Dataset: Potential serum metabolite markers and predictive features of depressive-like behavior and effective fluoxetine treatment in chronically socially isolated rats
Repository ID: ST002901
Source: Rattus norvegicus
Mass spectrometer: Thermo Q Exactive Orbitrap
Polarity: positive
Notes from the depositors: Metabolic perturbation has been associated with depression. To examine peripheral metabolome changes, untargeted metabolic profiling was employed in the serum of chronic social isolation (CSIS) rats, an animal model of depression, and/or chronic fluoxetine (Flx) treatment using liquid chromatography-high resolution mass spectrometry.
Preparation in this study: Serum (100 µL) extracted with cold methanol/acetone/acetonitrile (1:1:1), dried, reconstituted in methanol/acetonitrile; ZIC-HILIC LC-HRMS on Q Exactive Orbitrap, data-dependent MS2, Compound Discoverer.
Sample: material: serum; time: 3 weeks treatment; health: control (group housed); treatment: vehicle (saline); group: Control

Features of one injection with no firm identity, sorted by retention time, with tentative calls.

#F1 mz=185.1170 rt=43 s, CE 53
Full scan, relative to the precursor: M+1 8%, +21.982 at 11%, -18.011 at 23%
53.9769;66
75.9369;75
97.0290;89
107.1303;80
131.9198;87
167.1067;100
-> Tentative composition C10H17O3+. Much of the strong signal is not assigned to this ion.

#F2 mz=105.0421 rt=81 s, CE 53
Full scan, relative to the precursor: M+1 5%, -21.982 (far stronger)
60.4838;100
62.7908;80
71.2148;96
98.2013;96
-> Tentative composition C4H6N2Na+. This ion alone may not settle the call. Much of the strong signal is not assigned to this ion.

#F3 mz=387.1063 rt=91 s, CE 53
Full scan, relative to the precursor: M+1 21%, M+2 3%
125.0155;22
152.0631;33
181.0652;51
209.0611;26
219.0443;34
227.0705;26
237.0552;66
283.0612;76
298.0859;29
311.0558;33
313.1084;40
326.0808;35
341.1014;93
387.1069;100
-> C20H19O8+; most likely C20H18O8 as [M+H]+. No structure assigned. Confidence 0.88.
Peak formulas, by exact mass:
152.0631 = C12H8+•
181.0652 = C13H9O+
209.0611 = C14H9O2+ (C6H10O6 lost)
227.0705 = C14H11O3+ (C6H8O5 lost)
237.0552 = C15H9O3+ (C5H10O5 lost)
283.0612 = C16H11O5+ (C4H8O3 lost)
311.0558 = C17H11O6+ (C3H8O2 lost)
313.1084 = C18H17O5+ (C2H2O3 lost)
326.0808 = C18H14O6+•
387.1069 = C20H19O8+ precursor

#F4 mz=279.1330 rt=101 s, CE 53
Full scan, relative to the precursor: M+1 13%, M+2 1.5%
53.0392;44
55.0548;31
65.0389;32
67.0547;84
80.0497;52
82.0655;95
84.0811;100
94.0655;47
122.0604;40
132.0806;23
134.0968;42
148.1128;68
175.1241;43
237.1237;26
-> Mass differences fit C2H2O to 237.1237. Formula candidates: C14H19N2O4+ 0.50.

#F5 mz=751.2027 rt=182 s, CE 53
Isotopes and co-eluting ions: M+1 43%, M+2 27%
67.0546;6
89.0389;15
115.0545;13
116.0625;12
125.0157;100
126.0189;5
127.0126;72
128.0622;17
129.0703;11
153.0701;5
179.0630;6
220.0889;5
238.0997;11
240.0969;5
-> No annotation.

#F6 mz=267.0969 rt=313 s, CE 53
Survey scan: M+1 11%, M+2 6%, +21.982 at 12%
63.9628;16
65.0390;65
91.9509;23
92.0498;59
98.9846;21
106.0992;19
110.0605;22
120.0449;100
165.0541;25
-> Likely Aminobenzoyl-glutamate, Nc1ccc(C(=O)NC(CCC(=O)O)C(=O)O)cc1 (C12H14N2O5, [M+H]+). Class: Carboxylic acids and derivatives. Confidence 0.89.
Possible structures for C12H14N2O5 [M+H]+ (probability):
Aminobenzoyl-glutamate, Nc1ccc(C(=O)NC(CCC(=O)O)C(=O)O)cc1, p=89%
something else, p=11%
Peak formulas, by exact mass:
65.0390 = C5H5+
92.0498 = C6H6N+ (piece *c1ccc(N)cc1)
110.0605 = C6H8NO+ (C6H7NO4 lost)
120.0449 = C7H6NO+ (piece *C(=O)c1ccc(N)cc1)

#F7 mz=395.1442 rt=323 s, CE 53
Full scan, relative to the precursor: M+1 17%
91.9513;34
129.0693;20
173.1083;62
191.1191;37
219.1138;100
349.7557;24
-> Tentative composition C18H23N2O8+. Confidence 0.68.
Peak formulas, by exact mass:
173.1083 = C11H13N2+
191.1191 = C11H15N2O+
219.1138 = C12H15N2O2+ (C6H8O6 lost)

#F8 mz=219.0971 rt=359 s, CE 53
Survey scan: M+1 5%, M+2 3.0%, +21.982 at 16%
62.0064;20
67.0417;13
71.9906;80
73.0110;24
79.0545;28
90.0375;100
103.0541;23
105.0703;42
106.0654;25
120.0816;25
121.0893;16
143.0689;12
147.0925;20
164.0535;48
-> Ion formula C8H15N2O5+; adduct and structure open. A better scan would help confirm this. Much of the strong signal is not assigned to this ion.

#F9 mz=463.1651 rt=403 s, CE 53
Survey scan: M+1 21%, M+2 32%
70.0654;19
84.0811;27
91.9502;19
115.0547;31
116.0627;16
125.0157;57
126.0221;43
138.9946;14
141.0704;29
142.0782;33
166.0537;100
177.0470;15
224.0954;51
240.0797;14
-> Not annotated.

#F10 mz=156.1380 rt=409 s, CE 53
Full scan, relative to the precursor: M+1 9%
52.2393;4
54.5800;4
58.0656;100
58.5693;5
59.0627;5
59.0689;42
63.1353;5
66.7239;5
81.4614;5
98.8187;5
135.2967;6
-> Likely Triacetonamine, CC1(C)CC(=O)CC(C)(C)N1 (C9H17NO, [M+H]+). Class: Piperidines. Confidence 0.86.
Possible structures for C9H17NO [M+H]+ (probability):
Triacetonamine, CC1(C)CC(=O)CC(C)(C)N1, p=86%
something else, p=14%
Peak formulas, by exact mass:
58.0656 = C3H8N+ (C6H10O lost)

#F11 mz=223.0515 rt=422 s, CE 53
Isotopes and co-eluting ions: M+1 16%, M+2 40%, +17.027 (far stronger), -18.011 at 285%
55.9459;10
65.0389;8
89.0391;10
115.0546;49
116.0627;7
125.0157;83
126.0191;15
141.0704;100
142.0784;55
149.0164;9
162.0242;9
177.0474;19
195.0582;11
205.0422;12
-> C12H12ClO2+; most likely C12H11ClO2 as [M+H]+. No structure assigned. Confidence 0.86.
Peak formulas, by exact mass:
65.0389 = C5H5+ (C7H7ClO2 lost)
89.0391 = C7H5+ (C5H7ClO2 lost)
115.0546 = C9H7+ (C3H5ClO2 lost)
125.0157 = C7H6Cl+ (C5H6O2 lost)
141.0704 = C11H9+ (CH3ClO2 lost)
142.0784 = C11H10+•
149.0164 = C9H6Cl+ (C3H6O2 lost)
177.0474 = C11H10Cl+ (CH2O2 lost)
195.0582 = C11H12ClO+ (CO lost)
205.0422 = C12H10ClO+ (H2O lost)

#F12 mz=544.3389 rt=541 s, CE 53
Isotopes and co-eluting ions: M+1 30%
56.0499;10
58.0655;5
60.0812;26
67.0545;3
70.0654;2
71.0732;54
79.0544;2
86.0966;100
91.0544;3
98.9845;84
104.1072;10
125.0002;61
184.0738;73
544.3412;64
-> Likely the lipid LPC 18:1 (C26H52NO7P, [M+Na]+). This ion alone may not settle the call. Confidence 0.89.
Peak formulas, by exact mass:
56.0499 = C3H6N+
58.0655 = C3H8N+
60.0812 = C3H10N+
86.0966 = C5H12N+
104.1072 = C5H14NO+
544.3412 = C26H52NNaO7P+ precursor

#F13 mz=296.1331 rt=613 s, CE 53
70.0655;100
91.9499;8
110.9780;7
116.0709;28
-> Tentative composition C11H22NO8+. Confidence 0.59.
Possible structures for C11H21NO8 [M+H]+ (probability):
O=C(OC(O)C(O)C(O)C(O)C(O)CO)C1CCCN1, p=13%
something else, p=87%
Peak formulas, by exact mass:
70.0655 = C4H8N+
116.0709 = C5H10NO2+ (C6H12O6 lost)

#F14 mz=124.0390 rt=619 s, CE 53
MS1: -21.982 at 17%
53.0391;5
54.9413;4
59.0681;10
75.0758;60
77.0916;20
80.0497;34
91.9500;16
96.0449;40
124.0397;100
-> Ion formula C6H6NO2+; adduct and structure open.

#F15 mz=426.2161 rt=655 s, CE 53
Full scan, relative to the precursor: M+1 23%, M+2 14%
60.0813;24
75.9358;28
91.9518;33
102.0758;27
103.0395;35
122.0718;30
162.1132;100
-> No confident match or formula.

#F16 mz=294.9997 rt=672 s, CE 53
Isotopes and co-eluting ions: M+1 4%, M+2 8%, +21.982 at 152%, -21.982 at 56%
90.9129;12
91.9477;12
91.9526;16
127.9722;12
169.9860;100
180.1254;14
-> Reads as inorganic or metal-containing ion. Confidence 0.65.

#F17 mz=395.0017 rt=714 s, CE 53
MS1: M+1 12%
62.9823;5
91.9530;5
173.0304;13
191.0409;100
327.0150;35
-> Formula candidates: C11H11N2O12S+ 0.30.

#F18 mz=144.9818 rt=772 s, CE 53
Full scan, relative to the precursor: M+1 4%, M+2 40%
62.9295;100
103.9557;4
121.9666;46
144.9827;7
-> Reads as inorganic or metal-containing ion. Confidence 0.80.

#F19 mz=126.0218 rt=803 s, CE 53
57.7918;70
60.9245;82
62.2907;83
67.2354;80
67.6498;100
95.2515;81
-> Tentative composition C2H8NO3S+. May be an in-source fragment. Much of the strong signal is not assigned to this ion.

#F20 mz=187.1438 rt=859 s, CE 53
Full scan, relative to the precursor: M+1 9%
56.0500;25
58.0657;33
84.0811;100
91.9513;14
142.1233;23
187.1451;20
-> C9H19N2O2+; most likely C9H18N2O2 as [M+H]+. No structure assigned. Confidence 0.88.
Peak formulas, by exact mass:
56.0500 = C3H6N+ (C6H13NO2 lost)
58.0657 = C3H8N+ (C6H11NO2 lost)
84.0811 = C5H10N+ (C4H9NO2 lost)
142.1233 = C8H16NO+ (CH3NO lost)
187.1451 = C9H19N2O2+ precursor

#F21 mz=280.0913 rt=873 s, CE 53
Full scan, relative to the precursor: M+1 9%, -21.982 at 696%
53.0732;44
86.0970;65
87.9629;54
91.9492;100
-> Ion formula C8H20NNaO6P+; adduct and structure open. This ion alone may not settle the call. Much of the strong signal is not assigned to this ion.

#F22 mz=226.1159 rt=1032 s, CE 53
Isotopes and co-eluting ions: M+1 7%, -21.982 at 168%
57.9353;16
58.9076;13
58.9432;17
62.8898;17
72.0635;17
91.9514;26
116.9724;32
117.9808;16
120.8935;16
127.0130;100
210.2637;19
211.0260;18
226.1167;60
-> Ion formula C8H17N3NaO3+; adduct and structure open. This ion alone may not settle the call. Much of the strong signal is not assigned to this ion.

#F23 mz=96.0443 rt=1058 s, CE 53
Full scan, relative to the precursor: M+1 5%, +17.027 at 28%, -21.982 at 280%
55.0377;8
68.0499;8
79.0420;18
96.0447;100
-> Tentatively Pyridine-N-oxide, [O-][n+]1ccccc1 (C5H5NO, [M+H]+). Confidence 0.54.
Possible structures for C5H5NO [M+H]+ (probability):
Pyridine-N-oxide, [O-][n+]1ccccc1, p=54%
N-cyclopenta-2,4-dien-1-ylidenehydroxylamine, ON=C1C=CC=C1, p=10%
something else, p=36%
Peak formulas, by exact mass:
68.0499 = C4H6N+ (CO lost)
79.0420 = C5H5N+•
96.0447 = C5H6NO+ precursor

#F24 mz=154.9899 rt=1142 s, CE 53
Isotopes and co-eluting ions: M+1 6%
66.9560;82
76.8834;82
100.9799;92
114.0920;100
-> Reads as inorganic or metal-containing ion. Confidence 0.65.

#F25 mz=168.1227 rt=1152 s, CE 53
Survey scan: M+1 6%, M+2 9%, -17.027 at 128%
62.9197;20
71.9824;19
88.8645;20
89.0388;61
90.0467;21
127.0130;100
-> Tentative composition C6H18NO4+. Much of the strong signal is not assigned to this ion.

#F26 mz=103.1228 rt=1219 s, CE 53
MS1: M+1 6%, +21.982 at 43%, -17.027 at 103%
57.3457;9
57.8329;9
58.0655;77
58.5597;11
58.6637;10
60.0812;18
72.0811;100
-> C5H15N2+; most likely C5H14N2 as [M+H]+. No structure assigned. Confidence 0.98.
Peak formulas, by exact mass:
58.0655 = C3H8N+ (C2H7N lost)
60.0812 = C3H10N+ (C2H5N lost)
72.0811 = C4H10N+ (CH5N lost)

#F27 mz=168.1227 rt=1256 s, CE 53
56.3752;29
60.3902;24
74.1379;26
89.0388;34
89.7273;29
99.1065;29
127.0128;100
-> Tentative composition C6H18NO4+. Much of the strong signal is not assigned to this ion. The spectrum may be mixed.

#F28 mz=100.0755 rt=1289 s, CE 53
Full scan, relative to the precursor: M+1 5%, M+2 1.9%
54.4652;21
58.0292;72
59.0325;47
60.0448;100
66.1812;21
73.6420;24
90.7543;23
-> Ion formula C5H10NO+; adduct and structure open. Confidence 1.00.
Peak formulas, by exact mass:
58.0292 = C2H4NO+ (C3H6 lost)
60.0448 = C2H6NO+ (C3H4 lost)

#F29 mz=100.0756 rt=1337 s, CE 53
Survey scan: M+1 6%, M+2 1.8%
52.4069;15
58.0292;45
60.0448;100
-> Ion formula C5H10NO+; adduct and structure open. Confidence 0.99.
Peak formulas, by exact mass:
58.0292 = C2H4NO+ (C3H6 lost)
60.0448 = C2H6NO+ (C3H4 lost)
